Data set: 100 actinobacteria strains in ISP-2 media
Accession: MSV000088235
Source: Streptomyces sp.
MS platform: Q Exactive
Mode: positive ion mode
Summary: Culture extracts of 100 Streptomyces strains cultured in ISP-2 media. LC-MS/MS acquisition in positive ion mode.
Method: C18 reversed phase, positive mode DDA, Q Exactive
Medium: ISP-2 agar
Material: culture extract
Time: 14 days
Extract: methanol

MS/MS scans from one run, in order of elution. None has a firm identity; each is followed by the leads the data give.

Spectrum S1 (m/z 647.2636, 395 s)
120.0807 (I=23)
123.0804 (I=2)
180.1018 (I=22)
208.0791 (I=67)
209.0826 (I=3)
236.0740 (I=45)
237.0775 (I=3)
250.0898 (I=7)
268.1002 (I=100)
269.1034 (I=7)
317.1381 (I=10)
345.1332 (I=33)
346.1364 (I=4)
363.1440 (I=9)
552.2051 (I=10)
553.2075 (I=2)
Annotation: By mass alone: 120.0807 C8H10N+. Possible markers: 120.0807 (phenylalanine immonium). Formula candidates: C32H43N2O10S+ (score 0.12, explains 98%). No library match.

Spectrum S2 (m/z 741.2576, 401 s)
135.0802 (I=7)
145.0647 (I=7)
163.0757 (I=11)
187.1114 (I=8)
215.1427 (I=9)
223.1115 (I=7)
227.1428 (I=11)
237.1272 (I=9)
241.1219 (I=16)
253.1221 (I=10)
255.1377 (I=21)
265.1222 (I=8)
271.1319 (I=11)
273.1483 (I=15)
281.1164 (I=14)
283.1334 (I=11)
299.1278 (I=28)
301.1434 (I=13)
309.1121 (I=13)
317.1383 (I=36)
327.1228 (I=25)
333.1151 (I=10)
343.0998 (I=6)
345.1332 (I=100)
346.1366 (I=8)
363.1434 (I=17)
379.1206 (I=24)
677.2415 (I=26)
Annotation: Ion formula probably C34H45O18+. Confidence 0.60.
Peak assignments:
  677.2415: C33H41O15+ (CH2O2 + H2O lost)
  327.1228: C19H19O5+
  309.1121: C19H17O4+
  301.1434: C18H21O4+
  299.1278: C18H19O4+
  283.1334: C18H19O3+
  281.1164: C18H17O3+
  273.1483: C17H21O3+
  271.1319: C17H19O3+
  265.1222: C18H17O2+
  255.1377: C17H19O2+
  253.1221: C17H17O2+
  241.1219: C16H17O2+
  237.1272: C17H17O+
  227.1428: C16H19O+
  223.1115: C16H15O+
  215.1427: C15H19O+
  187.1114: C13H15O+
  163.0757: C10H11O2+
  145.0647: C10H9O+
  135.0802: C9H11O+

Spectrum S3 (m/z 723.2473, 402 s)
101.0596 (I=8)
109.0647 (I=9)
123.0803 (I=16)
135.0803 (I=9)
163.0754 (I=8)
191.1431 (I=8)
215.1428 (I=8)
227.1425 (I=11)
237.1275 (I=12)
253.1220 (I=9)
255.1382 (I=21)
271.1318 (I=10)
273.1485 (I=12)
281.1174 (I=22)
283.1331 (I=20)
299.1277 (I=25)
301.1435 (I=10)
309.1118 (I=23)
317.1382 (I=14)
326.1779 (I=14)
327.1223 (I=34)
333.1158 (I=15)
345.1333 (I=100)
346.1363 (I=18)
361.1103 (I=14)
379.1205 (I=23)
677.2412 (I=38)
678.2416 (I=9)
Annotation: Losses from the precursor: CH2O2 to 677.2412. Formula candidates: C29H43N2O19+ (score 0.54, explains 100%); C32H44NaO17+ (score 0.23, explains 96%). Under C29H43N2O19+: assigned ions: 677.2412 C28H41N2O17+, 379.1205 C10H23N2O13+, 361.1103 C10H21N2O12+, 333.1158 C9H21N2O11+, 327.1223 C19H19O5+, 309.1118 C19H17O4+, 301.1435 C18H21O4+, 299.1277 C18H19O4+, 283.1331 C18H19O3+, 281.1174 C18H17O3+, 273.1485 C17H21O3+, 271.1318 C17H19O3+, 255.1382 C17H19O2+, 253.1220 C17H17O2+, 237.1275 C17H17O+, 227.1425 C16H19O+, 215.1428 C15H19O+, 191.1431 C13H19O+, 163.0754 C10H11O2+, 135.0803 C9H11O+, 123.0803 C8H11O+, 109.0647 C7H9O+, 101.0596 C5H9O2+. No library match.

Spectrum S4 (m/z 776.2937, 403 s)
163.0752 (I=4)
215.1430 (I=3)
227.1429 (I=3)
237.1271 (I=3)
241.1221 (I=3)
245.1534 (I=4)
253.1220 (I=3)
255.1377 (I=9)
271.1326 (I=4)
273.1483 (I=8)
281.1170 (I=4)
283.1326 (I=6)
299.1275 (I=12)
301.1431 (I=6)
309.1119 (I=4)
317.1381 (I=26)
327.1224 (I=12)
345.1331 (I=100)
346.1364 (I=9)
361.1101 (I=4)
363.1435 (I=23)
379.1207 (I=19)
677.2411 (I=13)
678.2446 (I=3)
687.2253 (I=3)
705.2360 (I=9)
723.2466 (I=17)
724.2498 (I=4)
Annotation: Ion C38H50NO14S+, likely [M+NH4]+ of C38H46O14S; structure open. Confidence 0.81.
Peak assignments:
  723.2466: C38H43O12S+ (2 H2O + NH3 lost)
  705.2360: C38H41O11S+ (H9NO3 lost)
  677.2411: C37H41O10S+ (CH9NO4 lost)
  379.1207: C19H23O6S+
  361.1101: C19H21O5S+
  327.1224: C19H19O5+
  301.1431: C18H21O4+
  299.1275: C18H19O4+
  283.1326: C18H19O3+
  281.1170: C18H17O3+
  273.1483: C17H21O3+
  255.1377: C17H19O2+

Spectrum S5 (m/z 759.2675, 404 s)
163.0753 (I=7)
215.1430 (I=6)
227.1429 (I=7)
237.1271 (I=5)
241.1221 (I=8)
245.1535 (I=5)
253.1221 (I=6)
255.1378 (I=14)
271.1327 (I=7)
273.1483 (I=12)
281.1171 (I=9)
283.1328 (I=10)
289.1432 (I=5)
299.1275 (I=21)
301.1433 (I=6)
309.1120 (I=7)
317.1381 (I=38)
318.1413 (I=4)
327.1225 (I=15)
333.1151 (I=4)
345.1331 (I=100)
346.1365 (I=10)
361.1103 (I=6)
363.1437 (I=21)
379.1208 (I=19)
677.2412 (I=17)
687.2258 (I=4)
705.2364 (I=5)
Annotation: Ion C38H47O14S+, likely [M+H]+ of C38H46O14S; structure open. Confidence 0.81.
Peak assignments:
  705.2364: C38H41O11S+ (3 H2O lost)
  687.2258: C38H39O10S+ (H8O4 lost)
  677.2412: C37H41O10S+ (CH6O4 lost)
  379.1208: C19H23O6S+
  361.1103: C19H21O5S+
  333.1151: C18H21O4S+
  327.1225: C19H19O5+
  309.1120: C19H17O4+
  301.1433: C18H21O4+
  299.1275: C18H19O4+
  289.1432: C17H21O4+
  283.1328: C18H19O3+
  281.1171: C18H17O3+
  273.1483: C17H21O3+
  271.1327: C17H19O3+
  255.1378: C17H19O2+
  253.1221: C17H17O2+
  245.1535: C16H21O2+
  241.1221: C16H17O2+
  237.1271: C17H17O+
  227.1429: C16H19O+
  215.1430: C15H19O+
  163.0753: C10H11O2+

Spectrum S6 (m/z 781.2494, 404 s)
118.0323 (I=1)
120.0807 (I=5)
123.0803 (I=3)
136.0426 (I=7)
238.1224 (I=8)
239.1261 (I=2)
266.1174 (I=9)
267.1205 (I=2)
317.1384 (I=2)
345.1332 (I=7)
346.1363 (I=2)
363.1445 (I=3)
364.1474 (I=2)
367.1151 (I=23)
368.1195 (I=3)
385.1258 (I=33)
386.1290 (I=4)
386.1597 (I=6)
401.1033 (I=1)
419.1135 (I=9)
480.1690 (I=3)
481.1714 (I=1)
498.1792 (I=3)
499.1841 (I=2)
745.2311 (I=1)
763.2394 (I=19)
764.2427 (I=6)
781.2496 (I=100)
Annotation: Losses from the precursor: H2O to 763.2394. By mass alone: 120.0807 C8H10N+. No confident formula. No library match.

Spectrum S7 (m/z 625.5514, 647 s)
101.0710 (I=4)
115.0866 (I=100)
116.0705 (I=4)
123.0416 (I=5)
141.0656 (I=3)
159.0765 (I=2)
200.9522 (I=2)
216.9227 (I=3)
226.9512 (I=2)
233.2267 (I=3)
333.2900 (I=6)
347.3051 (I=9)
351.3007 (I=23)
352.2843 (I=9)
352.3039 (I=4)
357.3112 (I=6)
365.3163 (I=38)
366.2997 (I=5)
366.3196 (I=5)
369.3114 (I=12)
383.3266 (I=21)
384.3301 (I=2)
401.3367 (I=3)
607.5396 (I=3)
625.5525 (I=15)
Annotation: Ion C37H73N2O5+, likely [M+H]+ of C37H72N2O5; structure open. Confidence 0.96.
Candidates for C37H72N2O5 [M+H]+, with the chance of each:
  Ornithine-containing lipid, CC(C)CCCCCCCCCCCC(=O)OC(CCCCCCCCCCCC(C)C)CC(=O)NC(CCCN)C(=O)O 13%
  other 87%
Peak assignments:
  625.5525: C37H73N2O5+ precursor
  383.3266: C22H43N2O3+
  369.3114: C21H41N2O3+
  366.2997: C22H40NO3+
  365.3163: C22H41N2O2+
  357.3112: C20H41N2O3+
  352.2843: C21H38NO3+
  351.3007: C21H39N2O2+
  333.2900: C21H37N2O+
  115.0866: C5H11N2O+
  101.0710: C4H9N2O+
